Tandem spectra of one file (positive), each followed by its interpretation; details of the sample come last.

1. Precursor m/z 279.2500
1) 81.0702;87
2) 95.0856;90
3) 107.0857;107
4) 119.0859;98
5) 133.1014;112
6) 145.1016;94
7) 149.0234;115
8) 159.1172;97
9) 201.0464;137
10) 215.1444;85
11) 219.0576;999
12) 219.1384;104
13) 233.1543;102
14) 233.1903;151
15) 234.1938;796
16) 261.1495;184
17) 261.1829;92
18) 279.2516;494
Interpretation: Formula: undetermined. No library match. It comes off at 505 s.

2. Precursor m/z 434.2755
1) 81.0701;56 C6H9+
2) 83.0858;57 C6H11+
3) 93.0700;48 C7H9+
4) 95.0859;41 C7H11+
5) 97.1013;219 C7H13+
6) 107.0856;82 C8H11+
7) 109.1014;385 C8H13+
8) 119.0857;53 C9H11+
9) 125.0962;353 C8H13O+
10) 135.0808;45 C9H11O+
11) 155.1066;61 C9H15O2+
12) 171.1021;78 C9H15O3+
13) 173.1175;131 C9H17O3+
14) 189.1124;326 C9H17O4+
15) 227.1282;999 C12H19O4+
16) 229.1438;296 C12H21O4+
17) 245.1384;313 C12H21O5+
18) 399.2387;970 C21H35O7+ (H2O + NH3 lost)
Interpretation: Ion C21H40NO8+, likely [M+NH4]+ of C21H36O8; structure open. Confidence 0.98. It comes off at 523 s.

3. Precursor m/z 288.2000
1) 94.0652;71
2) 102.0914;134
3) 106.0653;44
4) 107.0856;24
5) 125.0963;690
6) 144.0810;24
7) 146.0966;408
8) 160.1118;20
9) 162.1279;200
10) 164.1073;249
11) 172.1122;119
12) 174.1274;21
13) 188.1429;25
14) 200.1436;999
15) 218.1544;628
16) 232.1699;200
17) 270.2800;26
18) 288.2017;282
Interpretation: Fragments with one fitting formula: 125.0963 C8H13O+, 102.0914 C5H12NO+. Formula: undetermined. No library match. It comes off at 584 s.

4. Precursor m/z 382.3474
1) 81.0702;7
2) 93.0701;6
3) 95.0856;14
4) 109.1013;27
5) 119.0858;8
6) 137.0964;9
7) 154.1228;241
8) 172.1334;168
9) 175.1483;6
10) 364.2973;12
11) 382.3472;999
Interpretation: Fragments with one fitting formula: 172.1334 C9H18NO2+, 154.1228 C9H16NO+, 109.1013 C8H13+, 95.0856 C7H11+. Formula: undetermined. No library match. It comes off at 612 s.

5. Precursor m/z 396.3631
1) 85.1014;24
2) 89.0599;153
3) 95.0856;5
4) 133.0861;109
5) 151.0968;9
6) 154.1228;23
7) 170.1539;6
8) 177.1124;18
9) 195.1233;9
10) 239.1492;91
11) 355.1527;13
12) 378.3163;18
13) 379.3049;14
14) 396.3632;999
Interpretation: Fragments with one fitting formula: 154.1228 C9H16NO+, 151.0968 C6H15O4+, 133.0861 C6H13O3+, 89.0599 C4H9O2+, 85.1014 C6H13+. Possible markers: 133.0861 (polyethylene glycol unit), 89.0599 (polyethylene glycol unit). Formula: undetermined. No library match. It comes off at 619 s.

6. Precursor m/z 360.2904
1) 81.0701;62 C6H9+
2) 91.0544;999 C7H7+
3) 93.0699;50 C7H9+
4) 95.0856;61 C7H11+
5) 109.1014;37
6) 119.0858;174 C9H11+
7) 131.0857;102 C10H11+
8) 136.1124;42 C9H14N+
9) 145.1016;75 C11H13+
10) 157.1013;89 C12H13+
11) 159.1167;66 C12H15+
12) 210.1863;40 C13H24NO+
13) 242.2121;56 C14H28NO2+
14) 268.3001;600
15) 311.2374;118 C22H31O+ (CH7NO lost)
16) 319.2086;401
17) 328.2638;363 C22H34NO+ (CH4O lost)
18) 345.2053;47
Interpretation: Best ion formula, uncertain: C23H38NO2+. Confidence 0.77. It comes off at 646 s.

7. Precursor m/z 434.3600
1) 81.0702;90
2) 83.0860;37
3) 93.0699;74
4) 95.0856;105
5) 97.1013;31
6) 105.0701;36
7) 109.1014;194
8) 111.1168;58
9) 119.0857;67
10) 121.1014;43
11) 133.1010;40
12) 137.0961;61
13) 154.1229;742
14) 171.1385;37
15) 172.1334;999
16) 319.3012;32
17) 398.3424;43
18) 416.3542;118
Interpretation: Fragments with one fitting formula: 172.1334 C9H18NO2+, 154.1229 C9H16NO+, 137.0961 C9H13O+, 119.0857 C9H11+, 111.1168 C8H15+, 109.1014 C8H13+, 95.0856 C7H11+, 93.0699 C7H9+, 81.0702 C6H9+. Ranked ion formulas (unconfirmed): C22H48N3O5+ (score 0.12, explains 88%). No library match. It comes off at 668 s.

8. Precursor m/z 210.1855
1) 81.0700;93 C6H9+
2) 83.0857;42 C6H11+
3) 85.0650;17 C5H9O+
4) 93.0699;17 C7H9+
5) 95.0858;139 C7H11+
6) 97.1009;18 C7H13+
7) 107.0857;21 C8H11+
8) 109.1013;53 C8H13+
9) 111.0808;14 C7H11O+ (C6H13N lost)
10) 114.0915;11 C6H12NO+ (C7H12 lost)
11) 121.1020;14 C9H13+ (C4H11NO lost)
12) 133.1010;17 C10H13+ (C3H11NO lost)
13) 150.0664;54
14) 163.1486;36 C12H19+ (CH5NO lost)
15) 168.0771;258
16) 175.1486;17 C13H19+ (H2O + NH3 lost)
17) 192.1743;16 C13H22N+ (H2O lost)
18) 210.1857;999 precursor
Interpretation: Composition C13H24NO+; not identified further. Confidence 1.00. It comes off at 671 s.

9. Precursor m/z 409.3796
1) 81.0702;50 C6H9+
2) 83.0856;42 C6H11+
3) 95.0856;31
4) 98.0964;49 C6H12N+
5) 109.1014;96 C8H13+
6) 111.1170;22
7) 119.0858;21
8) 126.0915;222 C7H12NO+
9) 127.0951;84
10) 137.0961;33
11) 144.1021;136 C7H14NO2+
12) 145.1058;55
13) 154.1229;999 C9H16NO+
14) 156.1387;80 C9H18NO+
15) 171.1494;635 C9H19N2O+
Interpretation: Ion C25H49N2O2+, likely [M+H]+ of C25H48N2O2; structure open. A better scan would help confirm this. Confidence 0.88. It comes off at 672 s.

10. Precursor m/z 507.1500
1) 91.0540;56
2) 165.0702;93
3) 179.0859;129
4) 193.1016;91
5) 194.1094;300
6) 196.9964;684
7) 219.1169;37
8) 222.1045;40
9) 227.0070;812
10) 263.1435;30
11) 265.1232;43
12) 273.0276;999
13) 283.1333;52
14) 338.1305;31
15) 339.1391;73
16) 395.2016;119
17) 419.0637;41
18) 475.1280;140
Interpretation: Fragments with one fitting formula: 165.0702 C13H9+, 91.0540 C7H7+. Formula: undetermined. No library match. It comes off at 675 s.

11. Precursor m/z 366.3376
1) 81.0701;153 C6H9+
2) 82.0651;230 C5H8N+
3) 83.0684;159
4) 83.0856;59 C6H11+
5) 84.0445;299 C4H6NO+
6) 91.9290;145
7) 95.0855;184 C7H11+
8) 100.0755;147 C5H10NO+
9) 102.0553;345 C4H8NO2+
10) 109.1011;81 C8H13+
11) 128.1066;54 C7H14NO+
12) 133.1014;57 C10H13+
13) 135.1161;52 C10H15+
14) 142.1592;989 C9H20N+
15) 156.1746;174 C10H22N+
16) 325.2562;509
17) 334.2732;66
18) 334.3104;999 C22H40NO+ (CH4O lost)
Interpretation: Composition C23H44NO2+; not identified further. A better scan would help confirm this. Confidence 0.97. It comes off at 683 s.

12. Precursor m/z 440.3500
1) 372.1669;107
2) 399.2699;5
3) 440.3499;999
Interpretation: Best ion formula, uncertain: C27H47NNaO2+. This ion alone may not settle the call. It comes off at 700 s.

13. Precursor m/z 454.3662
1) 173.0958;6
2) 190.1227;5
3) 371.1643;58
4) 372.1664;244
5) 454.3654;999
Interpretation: Composition C28H49NNaO2+; not identified further. This ion alone may not settle the call. It comes off at 709 s.

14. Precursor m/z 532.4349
1) 236.1633;26 C12H23NNaO2+
2) 250.1771;107 C13H25NNaO2+
3) 251.1803;70 C19H23+
4) 253.1745;17
5) 429.4814;15
6) 430.3330;19
7) 500.4081;645 C30H55NNaO3+ (CH4O lost)
8) 532.4327;999 precursor
Interpretation: Best ion formula, uncertain: C31H59NNaO4+. This ion alone may not settle the call. Confidence 0.58. It comes off at 717 s.

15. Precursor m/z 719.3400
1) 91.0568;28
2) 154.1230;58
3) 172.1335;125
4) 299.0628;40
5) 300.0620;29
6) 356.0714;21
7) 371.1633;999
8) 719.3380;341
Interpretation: Fragments with one fitting formula: 172.1335 C9H18NO2+, 154.1230 C9H16NO+. Formula: undetermined. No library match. It comes off at 722 s.

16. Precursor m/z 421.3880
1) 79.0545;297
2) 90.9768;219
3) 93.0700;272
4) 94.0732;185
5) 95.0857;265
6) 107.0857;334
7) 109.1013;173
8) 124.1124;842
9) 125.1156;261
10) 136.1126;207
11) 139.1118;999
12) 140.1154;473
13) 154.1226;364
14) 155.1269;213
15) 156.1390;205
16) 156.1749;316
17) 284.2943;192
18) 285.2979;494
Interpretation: Fragments with one fitting formula: 156.1749 C10H22N+, 154.1226 C9H16NO+, 139.1118 C9H15O+, 136.1126 C9H14N+, 124.1124 C8H14N+, 109.1013 C8H13+, 107.0857 C8H11+, 95.0857 C7H11+, 93.0700 C7H9+, 79.0545 C6H7+. Formula: undetermined. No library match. It comes off at 732 s.

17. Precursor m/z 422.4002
1) 79.0545;48 C6H7+
2) 81.0702;999 C6H9+
3) 83.0859;126 C6H11+
4) 95.0858;124 C7H11+
5) 97.1015;126 C7H13+
6) 100.0759;54 C5H10NO+
7) 109.1014;49 C8H13+
8) 111.1170;60 C8H15+
9) 114.0916;49 C6H12NO+
10) 121.1014;60 C9H13+
11) 123.1170;775 C9H15+
12) 135.1171;84 C10H15+
13) 141.1276;265 C9H17O+
14) 149.1327;59 C11H17+
15) 158.1547;88 C9H20NO+
16) 247.2425;133 C18H31+
17) 265.2524;149 C18H33O+
18) 282.2791;488 C18H36NO+
Interpretation: Best ion formula, uncertain: C27H52NO2+. Confidence 0.80. It comes off at 745 s.

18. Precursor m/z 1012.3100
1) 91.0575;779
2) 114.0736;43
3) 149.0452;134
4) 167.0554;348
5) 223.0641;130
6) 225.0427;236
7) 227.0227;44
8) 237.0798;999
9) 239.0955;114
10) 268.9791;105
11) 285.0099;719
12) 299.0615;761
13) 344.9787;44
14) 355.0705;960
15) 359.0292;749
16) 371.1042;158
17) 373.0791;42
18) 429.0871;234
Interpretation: Reads as siloxane background ion. Confidence 0.95. It comes off at 749 s.

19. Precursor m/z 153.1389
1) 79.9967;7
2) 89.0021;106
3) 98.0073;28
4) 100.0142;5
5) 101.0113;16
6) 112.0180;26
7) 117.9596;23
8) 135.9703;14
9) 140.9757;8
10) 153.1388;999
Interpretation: Best ion formula, uncertain: C9H17N2+. This ion alone may not settle the call. It comes off at 784 s.

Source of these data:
Source given for the study: environmental samples
Instrument: Q Exactive
Sample: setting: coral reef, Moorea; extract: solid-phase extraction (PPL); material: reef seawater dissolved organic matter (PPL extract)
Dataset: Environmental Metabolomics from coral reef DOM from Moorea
